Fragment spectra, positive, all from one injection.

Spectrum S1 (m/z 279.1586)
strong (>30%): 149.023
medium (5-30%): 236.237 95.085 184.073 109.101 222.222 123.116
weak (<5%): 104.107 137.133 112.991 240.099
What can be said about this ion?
C16H23O4+; most likely C16H22O4 as [M+H]+. No structure assigned. Likely class: Benzene and substituted derivatives. (p = 0.93). It comes off at 7.0 min.
Ranked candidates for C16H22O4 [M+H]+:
  Dibutyl phthalate, CCCCOC(=O)c1ccccc1C(=O)OCCCC, p=0.30
  Diisobutyl phthalate, CC(C)COC(=O)c1ccccc1C(=O)OCC(C)C, p=0.07
  MEHP, CCCCC(CC)COC(=O)c1ccccc1C(=O)O, p=0.05
  other, p=0.58
Peaks:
  95.085 C7H11+
  109.101 C8H13+
  123.116 C9H15+
  149.023 C8H5O3+

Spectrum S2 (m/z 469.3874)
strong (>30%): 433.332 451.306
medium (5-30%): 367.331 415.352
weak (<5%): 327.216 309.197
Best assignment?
Best ion formula, uncertain: C28H53O5+. A better scan would help confirm this. Much of the strong signal is not assigned to this ion. It comes off at 7.0 min.

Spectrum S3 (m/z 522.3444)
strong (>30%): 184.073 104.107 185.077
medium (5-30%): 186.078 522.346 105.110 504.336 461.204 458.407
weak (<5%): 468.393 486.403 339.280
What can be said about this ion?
Neutral losses: H2O to 504.336. Fragments with one fitting formula: 104.107 C5H14NO+. It comes off at 7.0 min.

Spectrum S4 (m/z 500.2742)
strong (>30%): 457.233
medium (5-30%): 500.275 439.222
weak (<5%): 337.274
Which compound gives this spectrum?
A weak lead: LPE 18:2, C23H44NO7P, [M+Na]+. (p = 0.52). It comes off at 7.1 min.
Peaks:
  337.274 C21H37O3+
  439.222 C21H37NaO6P+ (C2H7NO lost)
  457.233 C21H39NaO7P+ (C2H5N lost)
  500.275 C23H44NNaO7P+ precursor

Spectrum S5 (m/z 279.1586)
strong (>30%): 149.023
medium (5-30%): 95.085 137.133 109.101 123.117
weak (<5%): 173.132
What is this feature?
Tentatively Dibutyl phthalate, CCCCOC(=O)c1ccccc1C(=O)OCCCC or a related isomer (C16H22O4, [M+H]+). Likely class: Benzene and substituted derivatives. (p = 0.51). It comes off at 7.2 min.
Ranked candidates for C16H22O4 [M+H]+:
  Dibutyl phthalate, CCCCOC(=O)c1ccccc1C(=O)OCCCC, p=0.51
  Diisobutyl phthalate, CC(C)COC(=O)c1ccccc1C(=O)OCC(C)C, p=0.07
  MEHP, CCCCC(CC)COC(=O)c1ccccc1C(=O)O, p=0.05
  other, p=0.37
Peaks:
  95.085 C7H11+
  109.101 C8H13+
  123.117 C9H15+
  137.133 C10H17+
  149.023 C8H5O3+

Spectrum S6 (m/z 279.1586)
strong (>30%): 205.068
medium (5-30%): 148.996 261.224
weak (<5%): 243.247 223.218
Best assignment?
Ion formula C16H23O4+; adduct and structure open. A better scan would help confirm this. Much of the strong signal is not assigned to this ion. It comes off at 7.2 min.

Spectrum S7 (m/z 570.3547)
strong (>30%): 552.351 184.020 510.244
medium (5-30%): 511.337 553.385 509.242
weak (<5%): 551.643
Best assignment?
Ion formula C30H53NO7P+; adduct and structure open. A better scan would help confirm this. Much of the strong signal is not assigned to this ion. It comes off at 7.2 min.

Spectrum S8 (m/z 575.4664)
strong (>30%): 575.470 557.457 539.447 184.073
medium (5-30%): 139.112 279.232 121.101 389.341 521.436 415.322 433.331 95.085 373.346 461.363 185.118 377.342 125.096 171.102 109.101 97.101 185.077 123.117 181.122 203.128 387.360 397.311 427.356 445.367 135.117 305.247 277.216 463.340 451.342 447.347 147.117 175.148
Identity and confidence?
Neutral losses: H2O to 557.457, 2 H2O to 539.447, 3 H2O to 521.436. Fragments with one fitting formula: 171.102 C9H15O3+, 147.117 C11H15+, 139.112 C9H15O+, 135.117 C10H15+, 125.096 C8H13O+, 123.117 C9H15+, 121.101 C9H13+, 109.101 C8H13+, 97.101 C7H13+, 95.085 C7H11+. It comes off at 7.3 min.

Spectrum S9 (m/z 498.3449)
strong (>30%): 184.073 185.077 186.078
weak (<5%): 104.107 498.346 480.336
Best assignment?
Best ion formula, uncertain: C24H51NO7P+. What was isolated is the M+2 isotope of that ion. (p = 0.80). It comes off at 7.4 min.

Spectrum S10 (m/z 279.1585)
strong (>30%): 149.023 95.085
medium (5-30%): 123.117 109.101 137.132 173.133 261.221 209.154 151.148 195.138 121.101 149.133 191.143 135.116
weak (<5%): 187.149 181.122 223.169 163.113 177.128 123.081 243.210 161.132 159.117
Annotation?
C16H23O4+; most likely C16H22O4 as [M+H]+. No structure assigned. Likely class: Benzene and substituted derivatives. (p = 0.98). It comes off at 7.4 min.
Ranked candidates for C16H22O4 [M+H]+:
  Dibutyl phthalate, CCCCOC(=O)c1ccccc1C(=O)OCCCC, p=0.30
  Diisobutyl phthalate, CC(C)COC(=O)c1ccccc1C(=O)OCC(C)C, p=0.10
  MEHP, CCCCC(CC)COC(=O)c1ccccc1C(=O)O, p=0.04
  other, p=0.56
Peaks:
  95.085 C7H11+
  109.101 C8H13+
  121.101 C9H13+
  123.117 C9H15+
  135.116 C10H15+
  137.132 C10H17+
  149.023 C8H5O3+
  149.133 C11H17+
  151.148 C11H19+
  163.113 C11H15O+
  173.133 C13H17+
  181.122 C11H17O2+ (C5H6O2 lost)
  187.149 C14H19+ (C2H4O4 lost)
  191.143 C13H19O+ (C3H4O3 lost)
  195.138 C12H19O2+ (C4H4O2 lost)
  209.154 C13H21O2+ (C3H2O2 lost)
  223.169 C14H23O2+ (C2O2 lost)

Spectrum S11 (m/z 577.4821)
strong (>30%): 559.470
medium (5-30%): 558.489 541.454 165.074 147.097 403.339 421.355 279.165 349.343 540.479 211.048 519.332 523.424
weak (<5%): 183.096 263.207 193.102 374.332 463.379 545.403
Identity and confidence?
Best ion formula, uncertain: C36H65O5+. It comes off at 7.4 min.

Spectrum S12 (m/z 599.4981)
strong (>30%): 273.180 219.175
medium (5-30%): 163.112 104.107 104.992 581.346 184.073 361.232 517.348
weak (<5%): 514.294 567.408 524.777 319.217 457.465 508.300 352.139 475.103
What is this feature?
Tentative formulas, best first: C34H67N2O6+ (score 0.70, explains 63%). Under C34H67N2O6+: fragments: 361.232 C17H33N2O6+, 273.180 C13H25N2O4+, 219.175 C15H23O+, 163.112 C11H15O+, 104.107 C5H14NO+. It comes off at 7.4 min.

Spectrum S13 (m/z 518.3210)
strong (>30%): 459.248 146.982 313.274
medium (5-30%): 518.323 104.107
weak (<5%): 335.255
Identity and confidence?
A weak lead: LPC 16:0, C24H50NO7P, [M+Na]+. (p = 0.64). It comes off at 7.5 min.
Peaks:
  104.107 C5H14NO+
  146.982 C2H5NaO4P+
  313.274 C19H37O3+
  459.248 C21H41NaO7P+ (C3H9N lost)
  518.323 C24H50NNaO7P+ precursor

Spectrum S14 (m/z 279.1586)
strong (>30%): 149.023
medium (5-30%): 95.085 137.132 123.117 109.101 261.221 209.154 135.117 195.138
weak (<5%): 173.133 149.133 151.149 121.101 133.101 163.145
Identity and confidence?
C16H23O4+; most likely C16H22O4 as [M+H]+. No structure assigned. Likely class: Benzene and substituted derivatives. (p = 0.99). It comes off at 7.5 min.
Ranked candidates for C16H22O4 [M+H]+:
  Dibutyl phthalate, CCCCOC(=O)c1ccccc1C(=O)OCCCC, p=0.30
  Diisobutyl phthalate, CC(C)COC(=O)c1ccccc1C(=O)OCC(C)C, p=0.10
  MEHP, CCCCC(CC)COC(=O)c1ccccc1C(=O)O, p=0.04
  other, p=0.56
Peaks:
  95.085 C7H11+
  109.101 C8H13+
  123.117 C9H15+
  135.117 C10H15+
  137.132 C10H17+
  149.023 C8H5O3+
  149.133 C11H17+
  151.149 C11H19+
  173.133 C13H17+
  195.138 C12H19O2+ (C4H4O2 lost)
  209.154 C13H21O2+ (C3H2O2 lost)

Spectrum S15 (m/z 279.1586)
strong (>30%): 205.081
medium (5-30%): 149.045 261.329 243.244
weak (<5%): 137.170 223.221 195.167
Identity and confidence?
Best ion formula, uncertain: C16H23O4+. Much of the strong signal is not assigned to this ion. It comes off at 7.5 min.

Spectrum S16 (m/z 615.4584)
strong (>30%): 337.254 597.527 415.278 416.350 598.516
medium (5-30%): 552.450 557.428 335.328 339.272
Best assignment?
Best ion formula, uncertain: C36H64NaO6+. A better scan would help confirm this. It comes off at 7.5 min.

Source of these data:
Sample origin: Homo sapiens
Acquired on: LTQ Velos ETD
Study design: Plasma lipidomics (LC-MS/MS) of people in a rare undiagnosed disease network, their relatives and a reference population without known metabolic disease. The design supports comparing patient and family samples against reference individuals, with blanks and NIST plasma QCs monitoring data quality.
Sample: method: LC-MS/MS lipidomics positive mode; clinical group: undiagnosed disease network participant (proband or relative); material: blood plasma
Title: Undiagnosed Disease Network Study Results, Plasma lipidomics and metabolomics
